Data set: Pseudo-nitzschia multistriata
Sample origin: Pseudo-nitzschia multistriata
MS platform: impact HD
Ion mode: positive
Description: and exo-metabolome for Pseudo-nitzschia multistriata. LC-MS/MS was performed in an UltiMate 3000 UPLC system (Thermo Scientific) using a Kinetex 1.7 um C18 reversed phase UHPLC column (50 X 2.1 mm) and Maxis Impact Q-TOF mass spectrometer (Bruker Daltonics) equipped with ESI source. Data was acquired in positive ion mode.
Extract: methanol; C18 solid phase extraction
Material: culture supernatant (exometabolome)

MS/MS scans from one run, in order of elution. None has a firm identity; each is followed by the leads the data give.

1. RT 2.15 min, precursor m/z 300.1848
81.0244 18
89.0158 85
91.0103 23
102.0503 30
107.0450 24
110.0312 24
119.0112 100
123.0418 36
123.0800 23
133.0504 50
Low-mass fragments fit 123.0800 C8H11O+.

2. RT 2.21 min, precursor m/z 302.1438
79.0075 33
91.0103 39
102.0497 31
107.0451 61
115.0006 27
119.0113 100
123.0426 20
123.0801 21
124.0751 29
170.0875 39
Unknown.

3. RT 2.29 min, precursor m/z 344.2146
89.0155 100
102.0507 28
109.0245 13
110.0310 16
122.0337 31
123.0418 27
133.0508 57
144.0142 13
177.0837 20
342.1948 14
Low-mass fragments fit 133.0508 C6H5N4+.

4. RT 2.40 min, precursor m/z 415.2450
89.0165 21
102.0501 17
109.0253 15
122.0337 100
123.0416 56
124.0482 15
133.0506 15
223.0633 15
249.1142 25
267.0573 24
Low-mass fragments fit 133.0506 C6H5N4+.

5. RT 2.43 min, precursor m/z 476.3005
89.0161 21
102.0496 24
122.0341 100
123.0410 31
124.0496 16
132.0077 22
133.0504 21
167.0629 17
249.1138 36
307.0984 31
Best ion formula, uncertain: C27H42NO6+. This scan alone may not settle the call. Some main peaks are unassigned, so the spectrum may be mixed.

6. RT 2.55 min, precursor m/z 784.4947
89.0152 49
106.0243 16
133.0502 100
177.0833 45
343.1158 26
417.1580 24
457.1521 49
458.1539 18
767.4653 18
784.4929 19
Precursor loses NH3 to 767.4653.

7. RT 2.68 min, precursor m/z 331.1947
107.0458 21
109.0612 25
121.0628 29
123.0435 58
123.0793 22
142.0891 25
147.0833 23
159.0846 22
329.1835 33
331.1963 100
No confident match or formula.

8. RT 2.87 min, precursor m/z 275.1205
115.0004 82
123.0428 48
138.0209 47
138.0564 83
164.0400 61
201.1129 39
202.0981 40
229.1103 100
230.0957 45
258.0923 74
Reads as metal adduct ion.

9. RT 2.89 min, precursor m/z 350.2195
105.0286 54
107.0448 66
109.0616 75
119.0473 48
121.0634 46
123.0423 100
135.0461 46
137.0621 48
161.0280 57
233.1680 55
Unassigned.

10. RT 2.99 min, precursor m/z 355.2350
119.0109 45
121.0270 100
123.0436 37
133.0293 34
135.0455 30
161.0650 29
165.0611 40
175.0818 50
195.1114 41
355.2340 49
Unknown.

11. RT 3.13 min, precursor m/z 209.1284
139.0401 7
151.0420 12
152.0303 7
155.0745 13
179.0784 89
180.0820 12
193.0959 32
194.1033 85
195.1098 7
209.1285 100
Unknown.

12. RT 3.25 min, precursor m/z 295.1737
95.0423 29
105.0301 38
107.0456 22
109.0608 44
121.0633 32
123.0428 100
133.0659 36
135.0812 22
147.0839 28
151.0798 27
Unassigned.

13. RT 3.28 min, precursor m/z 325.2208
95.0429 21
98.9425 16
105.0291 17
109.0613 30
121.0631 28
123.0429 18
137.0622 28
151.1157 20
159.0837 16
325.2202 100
Unknown.

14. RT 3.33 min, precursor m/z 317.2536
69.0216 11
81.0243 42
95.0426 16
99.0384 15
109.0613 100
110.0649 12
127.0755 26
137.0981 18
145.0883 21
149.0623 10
Unassigned.

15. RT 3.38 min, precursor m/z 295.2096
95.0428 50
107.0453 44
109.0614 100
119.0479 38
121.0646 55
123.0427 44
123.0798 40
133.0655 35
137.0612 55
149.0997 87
Low-mass fragments fit 121.0646 C8H9O+.

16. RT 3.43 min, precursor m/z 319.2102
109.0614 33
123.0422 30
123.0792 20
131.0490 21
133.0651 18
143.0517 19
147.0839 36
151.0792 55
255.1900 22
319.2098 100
Unknown.

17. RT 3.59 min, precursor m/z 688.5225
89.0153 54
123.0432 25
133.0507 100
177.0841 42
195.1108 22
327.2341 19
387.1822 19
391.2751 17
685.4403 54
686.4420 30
Low-mass fragments fit 133.0507 C6H5N4+.

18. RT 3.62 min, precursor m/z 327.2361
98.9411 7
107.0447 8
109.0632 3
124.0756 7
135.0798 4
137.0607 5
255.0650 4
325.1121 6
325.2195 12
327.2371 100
Low-mass fragments fit 124.0756 C7H10NO+.

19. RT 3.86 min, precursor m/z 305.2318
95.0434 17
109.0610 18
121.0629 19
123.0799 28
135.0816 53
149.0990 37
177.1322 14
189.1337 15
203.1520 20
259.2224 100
No annotation.

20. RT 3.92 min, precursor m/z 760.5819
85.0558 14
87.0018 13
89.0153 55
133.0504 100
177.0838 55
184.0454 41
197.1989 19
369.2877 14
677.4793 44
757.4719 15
Low-mass fragments fit 133.0504 C6H5N4+.

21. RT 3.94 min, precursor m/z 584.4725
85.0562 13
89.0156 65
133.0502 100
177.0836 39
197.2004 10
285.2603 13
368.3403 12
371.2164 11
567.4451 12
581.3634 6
Precursor loses NH3 to 567.4451.

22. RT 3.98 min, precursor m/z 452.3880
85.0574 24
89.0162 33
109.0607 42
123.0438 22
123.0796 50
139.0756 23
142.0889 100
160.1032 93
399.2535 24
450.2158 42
Low-mass fragments fit 139.0756 C8H11O2+.

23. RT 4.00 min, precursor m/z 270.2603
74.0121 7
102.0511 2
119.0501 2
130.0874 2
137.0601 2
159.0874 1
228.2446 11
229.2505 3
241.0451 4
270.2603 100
Not annotated.

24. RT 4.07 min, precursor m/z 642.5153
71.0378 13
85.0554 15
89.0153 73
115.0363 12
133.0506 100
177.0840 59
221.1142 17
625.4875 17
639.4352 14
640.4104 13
Precursor loses NH3 to 625.4875. Low-mass fragments fit 133.0506 C6H5N4+.

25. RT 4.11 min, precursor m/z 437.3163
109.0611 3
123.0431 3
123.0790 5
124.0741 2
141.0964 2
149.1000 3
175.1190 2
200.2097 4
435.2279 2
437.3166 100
Best ion formula, uncertain: C28H41N2O2+. This scan alone may not settle the call.

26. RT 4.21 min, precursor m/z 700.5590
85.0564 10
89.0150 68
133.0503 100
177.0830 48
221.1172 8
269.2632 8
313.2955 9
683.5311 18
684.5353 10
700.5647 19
Best ion formula, uncertain: C36H78NO11+. The call may need more than this one scan.

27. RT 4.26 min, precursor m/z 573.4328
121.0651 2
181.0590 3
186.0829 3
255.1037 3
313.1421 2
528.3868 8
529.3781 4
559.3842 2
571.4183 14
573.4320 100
Low-mass fragments fit 121.0651 C8H9O+.

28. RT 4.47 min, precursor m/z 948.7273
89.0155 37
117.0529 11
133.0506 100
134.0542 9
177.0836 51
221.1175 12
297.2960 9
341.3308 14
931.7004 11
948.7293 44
Precursor loses NH3 to 931.7004. Low-mass fragments fit 133.0506 C6H5N4+.

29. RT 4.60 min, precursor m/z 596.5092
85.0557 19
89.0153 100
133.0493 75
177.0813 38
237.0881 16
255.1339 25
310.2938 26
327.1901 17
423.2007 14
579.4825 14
Precursor loses NH3 to 579.4825.

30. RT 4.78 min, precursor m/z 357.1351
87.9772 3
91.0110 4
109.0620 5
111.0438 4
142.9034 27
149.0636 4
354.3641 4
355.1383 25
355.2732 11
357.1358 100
Low-mass fragments fit 111.0438 C6H7O2+.

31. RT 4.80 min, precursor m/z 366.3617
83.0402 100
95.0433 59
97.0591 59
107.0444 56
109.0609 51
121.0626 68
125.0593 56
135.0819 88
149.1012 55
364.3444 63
Low-mass fragments fit 125.0593 C7H9O2+.

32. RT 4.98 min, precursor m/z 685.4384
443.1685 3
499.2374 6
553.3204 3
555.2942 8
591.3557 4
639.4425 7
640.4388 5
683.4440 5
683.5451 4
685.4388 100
Ion formula C42H63NaO4P+; adduct and structure open. This ion alone may not settle the call.

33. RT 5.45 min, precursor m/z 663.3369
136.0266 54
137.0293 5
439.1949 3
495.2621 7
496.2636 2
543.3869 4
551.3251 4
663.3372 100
Best ion formula, uncertain: C31H47N6O10+. The call may need more than this one scan.
Structure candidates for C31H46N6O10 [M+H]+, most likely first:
  0.10 CC(NC(=O)C1CCCN1C(=O)C(NC(=O)C(Cc1ccccc1)NC(=O)C(N)CCC(=O)O)C(C)O)C(=O)NC(C(=O)O)C(C)C (in silico)
  0.90 other
Peak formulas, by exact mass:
  136.0266 C6H4N2O2+•
  663.3372 C31H47N6O10+ precursor

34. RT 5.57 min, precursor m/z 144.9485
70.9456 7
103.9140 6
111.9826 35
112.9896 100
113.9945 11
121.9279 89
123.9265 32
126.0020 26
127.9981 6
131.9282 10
Reads as inorganic or metal-containing ion.
